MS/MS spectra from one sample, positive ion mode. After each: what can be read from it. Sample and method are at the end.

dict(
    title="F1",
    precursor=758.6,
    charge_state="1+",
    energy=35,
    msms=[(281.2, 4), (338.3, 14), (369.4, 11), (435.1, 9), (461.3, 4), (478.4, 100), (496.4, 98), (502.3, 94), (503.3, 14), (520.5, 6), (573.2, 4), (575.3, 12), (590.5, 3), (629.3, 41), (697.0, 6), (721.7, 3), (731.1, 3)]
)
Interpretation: Best ion formula, uncertain: C42H81NO8P+. The call may need more than this one scan. tR 45.9 min.

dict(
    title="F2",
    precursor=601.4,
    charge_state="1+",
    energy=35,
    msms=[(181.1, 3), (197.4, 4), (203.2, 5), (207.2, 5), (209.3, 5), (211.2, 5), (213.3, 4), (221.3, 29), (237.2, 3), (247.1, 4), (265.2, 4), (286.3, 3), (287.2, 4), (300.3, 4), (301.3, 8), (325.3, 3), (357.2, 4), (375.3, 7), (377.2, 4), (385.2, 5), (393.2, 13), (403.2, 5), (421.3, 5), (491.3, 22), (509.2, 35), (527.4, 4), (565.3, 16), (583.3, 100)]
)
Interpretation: Best ion formula, uncertain: C40H57O4+. The call may need more than this one scan. tR 45.7 min.

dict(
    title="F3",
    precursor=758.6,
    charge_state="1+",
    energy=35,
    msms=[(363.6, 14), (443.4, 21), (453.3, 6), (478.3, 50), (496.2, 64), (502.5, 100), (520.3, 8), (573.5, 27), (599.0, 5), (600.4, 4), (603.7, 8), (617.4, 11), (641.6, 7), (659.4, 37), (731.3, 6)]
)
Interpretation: Best ion formula, uncertain: C42H81NO8P+. The call may need more than this one scan. tR 46.1 min.

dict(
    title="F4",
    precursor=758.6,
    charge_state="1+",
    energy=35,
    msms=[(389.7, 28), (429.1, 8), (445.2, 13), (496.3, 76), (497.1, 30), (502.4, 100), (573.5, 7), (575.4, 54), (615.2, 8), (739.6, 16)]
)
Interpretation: Best ion formula, uncertain: C42H81NO8P+. The call may need more than this one scan. tR 46.0 min.

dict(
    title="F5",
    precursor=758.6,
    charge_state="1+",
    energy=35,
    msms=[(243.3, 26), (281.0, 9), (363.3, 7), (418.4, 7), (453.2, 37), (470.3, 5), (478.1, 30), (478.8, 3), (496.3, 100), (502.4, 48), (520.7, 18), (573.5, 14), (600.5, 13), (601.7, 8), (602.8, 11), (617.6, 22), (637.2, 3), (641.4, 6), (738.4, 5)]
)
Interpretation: Best ion formula, uncertain: C42H81NO8P+. The call may need more than this one scan. tR 46.2 min.

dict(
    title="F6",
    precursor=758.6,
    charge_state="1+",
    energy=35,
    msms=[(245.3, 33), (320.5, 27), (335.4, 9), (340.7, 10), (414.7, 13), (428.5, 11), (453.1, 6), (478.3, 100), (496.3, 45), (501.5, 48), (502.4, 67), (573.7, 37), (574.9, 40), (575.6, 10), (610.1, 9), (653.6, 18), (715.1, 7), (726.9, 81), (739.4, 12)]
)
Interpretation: Best ion formula, uncertain: C42H81NO8P+. The call may need more than this one scan. tR 46.1 min.

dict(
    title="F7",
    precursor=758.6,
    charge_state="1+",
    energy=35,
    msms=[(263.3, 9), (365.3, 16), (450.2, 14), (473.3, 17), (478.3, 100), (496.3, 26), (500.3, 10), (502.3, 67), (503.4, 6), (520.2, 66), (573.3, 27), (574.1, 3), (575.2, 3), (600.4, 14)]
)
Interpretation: Best ion formula, uncertain: C42H81NO8P+. The call may need more than this one scan. tR 45.9 min.

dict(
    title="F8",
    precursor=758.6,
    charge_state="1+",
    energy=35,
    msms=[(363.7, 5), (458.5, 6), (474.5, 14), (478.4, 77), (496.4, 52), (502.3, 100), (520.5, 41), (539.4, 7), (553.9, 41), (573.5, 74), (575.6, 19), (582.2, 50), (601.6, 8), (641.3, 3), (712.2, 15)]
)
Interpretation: Best ion formula, uncertain: C42H81NO8P+. The call may need more than this one scan. tR 45.9 min.

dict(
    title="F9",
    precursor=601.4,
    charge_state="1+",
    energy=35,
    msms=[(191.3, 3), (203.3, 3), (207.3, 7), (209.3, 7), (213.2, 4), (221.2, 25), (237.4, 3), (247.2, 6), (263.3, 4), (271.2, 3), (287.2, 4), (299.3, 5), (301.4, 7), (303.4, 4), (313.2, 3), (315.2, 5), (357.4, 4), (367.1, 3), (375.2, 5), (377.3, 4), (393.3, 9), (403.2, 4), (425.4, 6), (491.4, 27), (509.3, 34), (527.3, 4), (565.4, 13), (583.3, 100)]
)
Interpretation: Best ion formula, uncertain: C40H57O4+. The call may need more than this one scan. tR 45.7 min.

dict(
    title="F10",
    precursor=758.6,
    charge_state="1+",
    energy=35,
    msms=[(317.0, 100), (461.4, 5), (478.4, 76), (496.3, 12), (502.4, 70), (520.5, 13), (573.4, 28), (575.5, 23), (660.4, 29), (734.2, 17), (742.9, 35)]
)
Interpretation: Best ion formula, uncertain: C42H81NO8P+. The call may need more than this one scan. tR 45.8 min.

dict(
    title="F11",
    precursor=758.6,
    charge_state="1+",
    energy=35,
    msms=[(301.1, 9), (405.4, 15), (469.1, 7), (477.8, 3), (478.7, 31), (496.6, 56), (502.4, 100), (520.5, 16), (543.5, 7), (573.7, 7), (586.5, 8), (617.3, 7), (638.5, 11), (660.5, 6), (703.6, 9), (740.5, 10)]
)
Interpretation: Best ion formula, uncertain: C42H81NO8P+. The call may need more than this one scan. tR 45.8 min.

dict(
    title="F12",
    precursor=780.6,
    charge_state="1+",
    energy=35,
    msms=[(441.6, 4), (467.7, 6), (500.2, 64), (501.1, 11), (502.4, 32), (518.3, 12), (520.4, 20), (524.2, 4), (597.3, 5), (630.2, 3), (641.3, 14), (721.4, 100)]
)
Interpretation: Best ion formula, uncertain: C44H79NO8P+. The call may need more than this one scan. tR 45.7 min.

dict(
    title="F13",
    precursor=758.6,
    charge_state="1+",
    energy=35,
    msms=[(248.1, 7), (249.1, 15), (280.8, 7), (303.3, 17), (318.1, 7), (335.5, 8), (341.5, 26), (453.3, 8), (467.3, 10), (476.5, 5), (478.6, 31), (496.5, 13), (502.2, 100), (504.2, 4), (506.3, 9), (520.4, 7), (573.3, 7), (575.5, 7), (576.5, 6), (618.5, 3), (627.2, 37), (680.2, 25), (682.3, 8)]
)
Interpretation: Best ion formula, uncertain: C42H81NO8P+. The call may need more than this one scan. tR 46.0 min.

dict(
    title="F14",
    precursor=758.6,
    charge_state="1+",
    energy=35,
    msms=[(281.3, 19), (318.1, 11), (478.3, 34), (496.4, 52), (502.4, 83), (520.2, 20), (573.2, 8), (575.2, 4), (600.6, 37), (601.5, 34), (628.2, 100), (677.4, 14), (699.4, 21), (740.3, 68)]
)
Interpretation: Best ion formula, uncertain: C42H81NO8P+. The call may need more than this one scan. tR 46.0 min.

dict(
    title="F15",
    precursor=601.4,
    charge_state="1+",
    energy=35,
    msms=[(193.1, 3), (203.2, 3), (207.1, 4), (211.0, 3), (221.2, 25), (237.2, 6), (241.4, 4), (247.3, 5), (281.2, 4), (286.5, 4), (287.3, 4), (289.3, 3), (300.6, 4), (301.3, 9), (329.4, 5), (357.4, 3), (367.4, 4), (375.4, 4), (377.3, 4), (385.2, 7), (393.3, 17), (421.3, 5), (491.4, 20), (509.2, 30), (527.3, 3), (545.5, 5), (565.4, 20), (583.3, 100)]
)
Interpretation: Best ion formula, uncertain: C40H57O4+. The call may need more than this one scan. tR 45.7 min.

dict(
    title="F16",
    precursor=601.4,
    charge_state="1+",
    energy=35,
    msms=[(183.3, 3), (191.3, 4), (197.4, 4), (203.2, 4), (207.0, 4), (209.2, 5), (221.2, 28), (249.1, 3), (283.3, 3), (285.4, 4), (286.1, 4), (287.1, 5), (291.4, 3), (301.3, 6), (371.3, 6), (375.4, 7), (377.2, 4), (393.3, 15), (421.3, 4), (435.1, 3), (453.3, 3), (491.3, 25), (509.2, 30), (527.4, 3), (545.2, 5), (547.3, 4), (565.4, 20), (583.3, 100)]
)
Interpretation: Best ion formula, uncertain: C40H57O4+. The call may need more than this one scan. tR 46.9 min.

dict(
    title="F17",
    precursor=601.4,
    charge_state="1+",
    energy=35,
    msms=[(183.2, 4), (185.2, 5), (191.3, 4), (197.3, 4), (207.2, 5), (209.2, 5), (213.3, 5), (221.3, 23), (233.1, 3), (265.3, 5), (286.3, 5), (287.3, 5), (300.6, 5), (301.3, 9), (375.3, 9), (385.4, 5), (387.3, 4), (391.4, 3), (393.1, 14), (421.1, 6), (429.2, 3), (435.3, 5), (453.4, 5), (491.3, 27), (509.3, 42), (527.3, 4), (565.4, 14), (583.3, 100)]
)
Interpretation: Best ion formula, uncertain: C40H57O4+. The call may need more than this one scan. tR 45.7 min.

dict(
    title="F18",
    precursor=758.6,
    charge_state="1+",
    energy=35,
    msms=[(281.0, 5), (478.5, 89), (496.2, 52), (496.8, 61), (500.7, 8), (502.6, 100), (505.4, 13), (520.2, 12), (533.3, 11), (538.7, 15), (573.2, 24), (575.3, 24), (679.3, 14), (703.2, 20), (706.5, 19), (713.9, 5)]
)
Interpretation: Best ion formula, uncertain: C42H81NO8P+. The call may need more than this one scan. tR 45.7 min.

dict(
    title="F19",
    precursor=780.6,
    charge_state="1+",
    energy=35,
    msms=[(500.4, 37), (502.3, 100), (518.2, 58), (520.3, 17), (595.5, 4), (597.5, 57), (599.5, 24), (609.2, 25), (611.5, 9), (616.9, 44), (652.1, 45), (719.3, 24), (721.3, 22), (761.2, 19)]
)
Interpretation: Best ion formula, uncertain: C44H79NO8P+. The call may need more than this one scan. tR 45.9 min.

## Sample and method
Organism listed for the study: Spinacia oleracea
Instrument: LTQ-FT (Thermo Fisher Scientific)
This injection: cultivar: Kurohaminstarland; organism: Spinacia oleracea; tissue: leaf
Study: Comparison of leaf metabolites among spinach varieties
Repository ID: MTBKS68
